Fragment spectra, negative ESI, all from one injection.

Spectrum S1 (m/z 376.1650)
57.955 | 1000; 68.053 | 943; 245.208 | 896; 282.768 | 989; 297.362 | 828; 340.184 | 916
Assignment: Composition C16H27ClN3O5-; not identified further. Another ion of the same compound would help confirm this. Some main peaks are unassigned, so the spectrum may be mixed. Observed at 2.4 min. Energy setting: 77.

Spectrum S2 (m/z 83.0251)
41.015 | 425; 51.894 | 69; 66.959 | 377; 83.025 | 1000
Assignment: Composition C3H3N2O-; not identified further. Observed at 2.4 min. Energy setting: 77.

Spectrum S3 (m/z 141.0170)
59.014 | 1000 [C2H3O2- (loss of C2H3NaO2)]
Assignment: Ion formula probably C4H6NaO4-. Another ion of the same compound would help confirm this. Estimated probability 0.86. Observed at 2.4 min. Energy setting: 77.

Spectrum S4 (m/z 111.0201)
41.999 | 1000 [CNO- (loss of C3H3NO)]; 47.358 | 48; 53.679 | 49; 56.894 | 41; 63.822 | 46; 67.203 | 38; 111.020 | 578 [precursor]
Assignment: Composition C4H3N2O2-; not identified further. This scan alone may not settle the call. Estimated probability 0.98. Observed at 2.4 min. Energy setting: 77.

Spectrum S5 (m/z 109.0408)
49.981 | 324; 67.030 | 1000 [C3H3N2- (loss of C2H2O)]; 68.702 | 355; 109.041 | 874 [precursor]
Assignment: C5H5N2O-; most likely C5H6N2O as [M-H]-. No structure assigned. This scan alone may not settle the call. Estimated probability 0.92. Observed at 2.4 min. Energy setting: 77.
Ranked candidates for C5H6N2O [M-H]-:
- N-[(Z)-2-cyanoethenyl]acetamide, CC(=O)NC=CC#N: 39%
- N-(1-cyanoethenyl)acetamide, C=C(C#N)NC(C)=O: 7%
- something else: 54%

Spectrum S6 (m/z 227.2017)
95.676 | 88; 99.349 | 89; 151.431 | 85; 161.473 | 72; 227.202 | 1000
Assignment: Composition C14H27O2-; not identified further. This scan alone may not settle the call. Observed at 2.4 min. Energy setting: 77.

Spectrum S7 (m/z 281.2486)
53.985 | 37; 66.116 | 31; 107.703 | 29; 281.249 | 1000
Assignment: Composition C18H33O2-; not identified further. This scan alone may not settle the call. Observed at 2.4 min. Energy setting: 77.

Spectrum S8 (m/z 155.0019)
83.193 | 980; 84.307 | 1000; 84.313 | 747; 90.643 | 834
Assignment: Ion formula probably C3H7O5S-. This scan alone may not settle the call. Some main peaks are unassigned, so the spectrum may be mixed. Observed at 2.5 min. Energy setting: 77.

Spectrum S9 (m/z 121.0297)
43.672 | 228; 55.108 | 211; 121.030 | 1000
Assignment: Composition C7H5O2-; not identified further. This scan alone may not settle the call. Observed at 2.5 min. Energy setting: 77.

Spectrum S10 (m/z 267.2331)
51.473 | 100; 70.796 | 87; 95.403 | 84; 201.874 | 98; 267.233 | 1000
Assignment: Ion formula probably C17H31O2-. This scan alone may not settle the call. Observed at 2.5 min. Energy setting: 77.

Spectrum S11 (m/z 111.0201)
41.447 | 39; 41.999 | 1000 [CNO- (loss of C3H3NO)]; 60.070 | 42; 60.171 | 50; 63.645 | 44; 67.452 | 48; 79.763 | 46; 111.020 | 527 [precursor]
Assignment: Composition C4H3N2O2-; not identified further. This scan alone may not settle the call. Estimated probability 0.98. Observed at 2.5 min. Energy setting: 77.

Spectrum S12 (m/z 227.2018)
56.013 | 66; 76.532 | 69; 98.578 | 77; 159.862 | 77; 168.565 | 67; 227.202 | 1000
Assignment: Ion formula probably C14H27O2-. This scan alone may not settle the call. Observed at 2.5 min. Energy setting: 77.

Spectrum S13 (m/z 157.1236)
59.014 | 1000 [C2H3O2- (loss of C7H14)]; 79.396 | 105; 109.770 | 151; 157.124 | 589 [precursor]
Assignment: C9H17O2-; most likely C9H18O2 as [M-H]-. No structure assigned. This scan alone may not settle the call. Estimated probability 0.76. The spectrum may be mixed. Observed at 2.5 min. Energy setting: 77.
Ranked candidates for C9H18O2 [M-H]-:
- Heptyl acetate, CCCCCCCOC(C)=O: 26%
- something else: 74%

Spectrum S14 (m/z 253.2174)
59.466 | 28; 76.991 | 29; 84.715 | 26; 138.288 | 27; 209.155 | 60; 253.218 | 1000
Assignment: Composition C16H29O2-; not identified further. This scan alone may not settle the call. Observed at 2.5 min. Energy setting: 77.

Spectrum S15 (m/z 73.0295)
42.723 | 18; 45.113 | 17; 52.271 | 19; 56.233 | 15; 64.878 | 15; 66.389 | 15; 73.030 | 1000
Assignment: Composition C3H5O2-; not identified further. This scan alone may not settle the call. Observed at 2.5 min. Energy setting: 77.

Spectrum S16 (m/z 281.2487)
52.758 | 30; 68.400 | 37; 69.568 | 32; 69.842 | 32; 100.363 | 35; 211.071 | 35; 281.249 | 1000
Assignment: Ion formula probably C18H33O2-. This scan alone may not settle the call. Observed at 2.5 min. Energy setting: 77.

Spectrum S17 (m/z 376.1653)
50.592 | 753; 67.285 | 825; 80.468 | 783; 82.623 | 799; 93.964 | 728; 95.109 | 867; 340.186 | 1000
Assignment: Composition C16H27ClN3O5-; not identified further. Another ion of the same compound would help confirm this. Some main peaks are unassigned, so the spectrum may be mixed. Observed at 2.5 min. Energy setting: 77.

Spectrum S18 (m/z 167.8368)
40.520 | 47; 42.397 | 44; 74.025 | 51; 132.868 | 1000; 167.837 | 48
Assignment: Reads as inorganic or metal-containing ion. This scan alone may not settle the call. Estimated probability 0.78. Observed at 2.5 min. Energy setting: 77.

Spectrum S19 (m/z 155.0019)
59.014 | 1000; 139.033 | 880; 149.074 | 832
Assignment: Ion formula probably C3H7O5S-. This scan alone may not settle the call. Observed at 2.5 min. Energy setting: 77.

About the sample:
Species: Escherichia coli
Instrument: Thermo Orbitrap Exploris 240
Time: 0 h
Strain: clinical isolate
Material: bacterial cell pellet
Dose: 4x MIC
Project: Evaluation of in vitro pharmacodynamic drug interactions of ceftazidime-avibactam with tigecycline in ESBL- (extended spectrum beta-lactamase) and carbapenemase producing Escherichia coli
